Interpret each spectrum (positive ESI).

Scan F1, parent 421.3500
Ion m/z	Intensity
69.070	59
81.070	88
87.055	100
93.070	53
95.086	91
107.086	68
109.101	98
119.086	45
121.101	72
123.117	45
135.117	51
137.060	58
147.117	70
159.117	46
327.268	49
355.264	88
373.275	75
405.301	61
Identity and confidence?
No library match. No confident formula. By mass alone: 159.117 C12H15+, 147.117 C11H15+, 135.117 C10H15+, 123.117 C9H15+, 121.101 C9H13+, 119.086 C9H11+, 109.101 C8H13+, 107.086 C8H11+, 95.086 C7H11+, 93.070 C7H9+, 87.055 C3H7N2O+, 81.070 C6H9+, 69.070 C5H9+. Eluted at 5.2 min.

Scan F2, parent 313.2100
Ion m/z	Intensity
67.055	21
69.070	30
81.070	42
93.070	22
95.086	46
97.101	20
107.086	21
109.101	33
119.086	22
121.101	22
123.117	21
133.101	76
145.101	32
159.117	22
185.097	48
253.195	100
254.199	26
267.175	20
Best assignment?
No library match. No confident formula. By mass alone: 109.101 C8H13+, 107.086 C8H11+, 97.101 C7H13+, 95.086 C7H11+, 93.070 C7H9+, 81.070 C6H9+, 69.070 C5H9+, 67.055 C5H7+. Eluted at 5.2 min.

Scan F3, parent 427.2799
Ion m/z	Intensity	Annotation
69.070	14	C5H9+
81.070	20	C6H9+
93.070	11	C7H9+
95.086	22	C7H11+
107.086	13	C8H11+
109.101	23	C8H13+
121.101	16	C9H13+
123.117	10	C9H15+
133.101	11	C10H13+
135.117	14	C10H15+
149.096	94	C10H13O+
149.133	12	C11H17+
150.100	22
161.133	11	C12H17+
189.128	14	C13H17O+
409.272	48	C25H38NaO3+ loss of H2O
410.275	17
427.282	100	precursor
What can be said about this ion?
Tentative composition C25H40NaO4+. This scan alone may not settle the call. Confidence 0.66. Eluted at 5.2 min.

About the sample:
Sample origin: Rattus norvegicus
Acquired on: Q Exactive
Study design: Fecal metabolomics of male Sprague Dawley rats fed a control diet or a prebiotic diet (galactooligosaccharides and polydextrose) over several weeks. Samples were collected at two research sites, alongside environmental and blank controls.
Material: feces
Data set: ONR RatStudy
